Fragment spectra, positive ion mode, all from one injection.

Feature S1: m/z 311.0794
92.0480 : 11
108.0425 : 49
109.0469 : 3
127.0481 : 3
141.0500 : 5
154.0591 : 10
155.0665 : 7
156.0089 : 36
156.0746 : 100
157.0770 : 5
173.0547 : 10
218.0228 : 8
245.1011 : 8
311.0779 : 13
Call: [M+H]+ of C12H14N4O4S, probably Sulfadimethoxine, COc1cc(NS(=O)(=O)c2ccc(N)cc2)nc(OC)n1. Confidence 0.78. RT = 4.4 min.
Chance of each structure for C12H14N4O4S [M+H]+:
  Sulfadimethoxine, COc1cc(NS(=O)(=O)c2ccc(N)cc2)nc(OC)n1: 78%
  sulphamoprine, COc1cc(OC)nc(NS(=O)(=O)c2ccc(N)cc2)n1: 9%
  Sulfadoxine, COc1ncnc(NS(=O)(=O)c2ccc(N)cc2)c1OC: 5%
  other: 8%

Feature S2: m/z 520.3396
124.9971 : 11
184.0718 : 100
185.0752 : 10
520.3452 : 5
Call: Likely the lipid LPC 18:2 (C26H50NO7P, [M+H]+). Confidence 0.84. RT = 6.7 min

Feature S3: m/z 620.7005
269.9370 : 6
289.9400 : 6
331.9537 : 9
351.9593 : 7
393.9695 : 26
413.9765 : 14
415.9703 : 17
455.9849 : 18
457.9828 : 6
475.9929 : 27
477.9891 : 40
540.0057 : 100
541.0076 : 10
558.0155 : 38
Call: Likely inorganic or metal-containing ion. Confidence 0.80. RT = 8.2 min

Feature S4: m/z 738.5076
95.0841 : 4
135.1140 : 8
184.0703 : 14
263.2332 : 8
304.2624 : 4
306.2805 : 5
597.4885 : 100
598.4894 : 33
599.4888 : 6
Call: Neutral losses: C2H8NO4P to 597.4885. The ion is C41H73NO8P+. RT = 10.2 min

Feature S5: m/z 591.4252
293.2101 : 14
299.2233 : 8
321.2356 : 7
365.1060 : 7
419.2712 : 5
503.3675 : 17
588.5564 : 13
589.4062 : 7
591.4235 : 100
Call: Ion formula probably C33H60NaO7+. A better scan would help confirm this. Confidence 0.70. RT = 10.3 min

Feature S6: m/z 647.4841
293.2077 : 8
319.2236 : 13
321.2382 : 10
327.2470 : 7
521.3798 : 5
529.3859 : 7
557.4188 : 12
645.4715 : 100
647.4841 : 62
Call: Formula candidates: C39H67O7+ (100% of fragment height). RT = 10.8 min

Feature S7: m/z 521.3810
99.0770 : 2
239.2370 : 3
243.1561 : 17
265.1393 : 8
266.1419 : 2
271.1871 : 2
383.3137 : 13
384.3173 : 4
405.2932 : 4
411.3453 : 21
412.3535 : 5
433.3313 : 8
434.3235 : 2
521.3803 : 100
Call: Ion formula probably C29H54NaO6+. RT = 10.8 min

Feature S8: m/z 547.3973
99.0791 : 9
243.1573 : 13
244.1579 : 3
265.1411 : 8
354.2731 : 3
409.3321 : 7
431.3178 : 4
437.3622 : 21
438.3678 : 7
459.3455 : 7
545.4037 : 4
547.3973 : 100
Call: Ion formula probably C31H56NaO6+. RT = 10.9 min

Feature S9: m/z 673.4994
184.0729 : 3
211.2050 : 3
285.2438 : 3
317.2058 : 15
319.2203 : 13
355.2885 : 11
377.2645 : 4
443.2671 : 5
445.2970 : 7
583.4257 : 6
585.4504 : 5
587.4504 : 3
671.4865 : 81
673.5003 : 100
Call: Ion formula probably C39H70NaO7+. A better scan would help confirm this. RT = 11.0 min

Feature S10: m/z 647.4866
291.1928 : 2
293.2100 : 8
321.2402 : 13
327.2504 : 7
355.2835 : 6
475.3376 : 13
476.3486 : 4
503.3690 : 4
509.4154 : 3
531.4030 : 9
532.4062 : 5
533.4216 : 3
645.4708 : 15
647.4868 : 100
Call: Formula candidates: C39H67O7+ (92% of fragment height). RT = 11.1 min

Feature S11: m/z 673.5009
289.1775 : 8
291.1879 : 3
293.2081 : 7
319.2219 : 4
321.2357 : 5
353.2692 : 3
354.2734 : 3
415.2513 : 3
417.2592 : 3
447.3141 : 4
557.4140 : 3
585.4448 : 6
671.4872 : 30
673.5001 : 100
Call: Ion formula probably C39H70NaO7+. A better scan would help confirm this. Confidence 0.70. RT = 11.1 min

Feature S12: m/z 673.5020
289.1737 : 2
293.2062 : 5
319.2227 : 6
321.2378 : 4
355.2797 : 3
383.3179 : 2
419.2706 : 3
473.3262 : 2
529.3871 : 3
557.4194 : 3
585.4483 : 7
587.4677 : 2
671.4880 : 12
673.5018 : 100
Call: Ion formula probably C39H70NaO7+. A better scan would help confirm this. Confidence 0.70. RT = 11.2 min

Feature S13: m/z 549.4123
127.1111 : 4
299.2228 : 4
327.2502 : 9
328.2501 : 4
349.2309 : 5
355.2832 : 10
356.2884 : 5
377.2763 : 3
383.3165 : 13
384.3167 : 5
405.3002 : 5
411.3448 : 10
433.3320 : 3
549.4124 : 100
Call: The ion is C31H58NaO6+. A better scan would help confirm this. Confidence 0.98. RT = 11.2 min

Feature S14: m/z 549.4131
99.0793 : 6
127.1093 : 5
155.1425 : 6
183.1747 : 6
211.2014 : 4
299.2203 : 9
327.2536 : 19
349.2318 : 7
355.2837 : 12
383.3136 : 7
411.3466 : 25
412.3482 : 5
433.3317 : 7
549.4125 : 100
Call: Ion formula probably C31H58NaO6+. RT = 11.2 min

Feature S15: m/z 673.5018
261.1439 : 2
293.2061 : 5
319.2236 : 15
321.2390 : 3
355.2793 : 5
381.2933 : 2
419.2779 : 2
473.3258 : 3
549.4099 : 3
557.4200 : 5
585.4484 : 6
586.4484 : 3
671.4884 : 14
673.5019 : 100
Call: Ion formula probably C39H70NaO7+. RT = 11.2 min

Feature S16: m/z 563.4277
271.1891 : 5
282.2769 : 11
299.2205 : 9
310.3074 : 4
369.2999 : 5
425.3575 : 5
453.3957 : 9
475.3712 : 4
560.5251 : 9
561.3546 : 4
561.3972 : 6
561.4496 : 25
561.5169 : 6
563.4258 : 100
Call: The ion is C32H60NaO6+. A better scan would help confirm this. RT = 11.4 min

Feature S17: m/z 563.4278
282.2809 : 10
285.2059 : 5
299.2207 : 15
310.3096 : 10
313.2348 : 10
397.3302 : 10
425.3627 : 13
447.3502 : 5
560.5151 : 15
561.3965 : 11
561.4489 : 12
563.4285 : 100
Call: The ion is C32H60NaO6+. A better scan would help confirm this. Confidence 0.97. RT = 11.5 min

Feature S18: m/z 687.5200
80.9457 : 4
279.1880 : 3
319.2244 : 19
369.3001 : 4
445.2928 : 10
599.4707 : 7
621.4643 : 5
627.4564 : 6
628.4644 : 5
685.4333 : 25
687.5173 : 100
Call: Ion formula probably C40H72NaO7+. Confidence 0.71. RT = 11.5 min

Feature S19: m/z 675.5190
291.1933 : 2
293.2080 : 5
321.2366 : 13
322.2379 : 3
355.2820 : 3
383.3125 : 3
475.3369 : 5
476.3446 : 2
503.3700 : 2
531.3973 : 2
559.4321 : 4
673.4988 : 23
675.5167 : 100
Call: Ion formula probably C39H72NaO7+. A better scan would help confirm this. Confidence 0.88. RT = 11.5 min

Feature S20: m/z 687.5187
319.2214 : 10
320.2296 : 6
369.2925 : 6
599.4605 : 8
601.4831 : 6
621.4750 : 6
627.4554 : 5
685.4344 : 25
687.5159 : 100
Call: Ion formula probably C40H72NaO7+. Confidence 0.71. RT = 11.5 min

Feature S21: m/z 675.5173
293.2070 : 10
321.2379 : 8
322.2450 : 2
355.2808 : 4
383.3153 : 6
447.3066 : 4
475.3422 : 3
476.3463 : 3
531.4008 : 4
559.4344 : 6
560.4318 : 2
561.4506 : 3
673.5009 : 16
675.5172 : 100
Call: Ion formula probably C39H72NaO7+. Confidence 0.62. RT = 11.5 min

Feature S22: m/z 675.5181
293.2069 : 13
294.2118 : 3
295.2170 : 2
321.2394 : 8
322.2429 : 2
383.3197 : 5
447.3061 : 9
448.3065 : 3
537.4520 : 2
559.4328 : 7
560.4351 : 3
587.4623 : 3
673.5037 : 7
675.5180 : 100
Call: Ion formula probably C39H72NaO7+. RT = 11.5 min

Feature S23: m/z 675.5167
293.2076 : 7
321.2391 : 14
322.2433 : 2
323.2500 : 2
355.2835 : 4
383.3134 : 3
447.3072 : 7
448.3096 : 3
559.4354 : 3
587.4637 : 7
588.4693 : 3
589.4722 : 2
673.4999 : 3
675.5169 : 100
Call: Ion formula probably C39H72NaO7+. RT = 11.6 min

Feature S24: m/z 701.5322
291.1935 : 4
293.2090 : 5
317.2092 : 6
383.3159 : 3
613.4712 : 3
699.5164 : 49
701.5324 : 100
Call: Ion formula probably C41H74NaO7+. A better scan would help confirm this. RT = 11.6 min

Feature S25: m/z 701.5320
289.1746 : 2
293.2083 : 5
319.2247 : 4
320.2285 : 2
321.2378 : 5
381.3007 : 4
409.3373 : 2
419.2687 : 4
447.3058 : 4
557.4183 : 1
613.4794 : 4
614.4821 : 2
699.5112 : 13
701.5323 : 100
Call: Ion formula probably C41H74NaO7+. A better scan would help confirm this. Confidence 0.80. RT = 11.6 min

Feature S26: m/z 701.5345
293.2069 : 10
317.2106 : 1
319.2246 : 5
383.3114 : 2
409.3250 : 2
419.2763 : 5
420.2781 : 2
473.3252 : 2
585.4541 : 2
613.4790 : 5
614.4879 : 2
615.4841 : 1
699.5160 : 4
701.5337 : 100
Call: Ion formula probably C41H74NaO7+. RT = 11.6 min

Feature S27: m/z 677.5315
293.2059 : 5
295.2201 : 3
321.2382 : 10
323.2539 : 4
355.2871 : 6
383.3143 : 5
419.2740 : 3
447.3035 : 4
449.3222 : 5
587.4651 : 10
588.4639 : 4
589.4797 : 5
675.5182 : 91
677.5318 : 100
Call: Ion formula probably C39H74NaO7+. RT = 11.7 min

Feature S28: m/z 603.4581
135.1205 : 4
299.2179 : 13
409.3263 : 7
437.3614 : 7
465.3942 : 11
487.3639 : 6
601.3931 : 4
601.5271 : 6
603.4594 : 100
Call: Ion formula probably C35H64NaO6+. RT = 11.7 min

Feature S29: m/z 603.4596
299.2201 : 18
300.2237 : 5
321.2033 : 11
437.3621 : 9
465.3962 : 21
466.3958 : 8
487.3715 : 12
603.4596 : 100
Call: The ion is C35H64NaO6+. Class: Glycerolipids. A better scan would help confirm this. Confidence 0.96. RT = 11.8 min

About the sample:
Source given for the study: food metagenome
Mass spectrometer: maXis
Material: Milk 2% Reduced Fat
Method: dilution 1x
Data set: GFOP - subsets - Qemistree
